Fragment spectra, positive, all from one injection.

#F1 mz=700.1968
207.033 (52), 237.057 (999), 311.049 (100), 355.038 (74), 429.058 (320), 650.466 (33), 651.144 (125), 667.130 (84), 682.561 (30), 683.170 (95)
Reads as siloxane background ion. This scan alone may not settle the call. Estimated probability 0.93. tR 1171 s.

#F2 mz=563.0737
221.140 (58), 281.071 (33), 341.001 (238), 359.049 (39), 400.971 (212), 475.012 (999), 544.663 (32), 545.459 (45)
Reads as siloxane background ion. This scan alone may not settle the call. Estimated probability 0.93. tR 804 s.

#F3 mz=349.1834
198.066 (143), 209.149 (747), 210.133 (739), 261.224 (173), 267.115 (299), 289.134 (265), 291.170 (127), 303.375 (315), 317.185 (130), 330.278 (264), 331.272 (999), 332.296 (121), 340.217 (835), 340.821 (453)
Ion formula probably C14H30NaO8+. Another ion of the same compound would help confirm this. tR 160 s.

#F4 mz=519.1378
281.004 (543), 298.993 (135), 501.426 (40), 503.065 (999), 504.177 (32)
Reads as siloxane background ion. This scan alone may not settle the call. Estimated probability 0.93. tR 664 s.

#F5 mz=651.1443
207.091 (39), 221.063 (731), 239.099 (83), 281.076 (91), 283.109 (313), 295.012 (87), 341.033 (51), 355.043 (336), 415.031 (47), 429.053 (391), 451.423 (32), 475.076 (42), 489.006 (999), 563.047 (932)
Reads as siloxane background ion. This scan alone may not settle the call. Estimated probability 0.93. tR 1104 s.

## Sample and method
Organism: Homo sapiens
Mass spectrometer: LTQ Velos ETD
Material: cerebrospinal fluid
Method: LC-MS/MS lipidomics, positive mode
Clinical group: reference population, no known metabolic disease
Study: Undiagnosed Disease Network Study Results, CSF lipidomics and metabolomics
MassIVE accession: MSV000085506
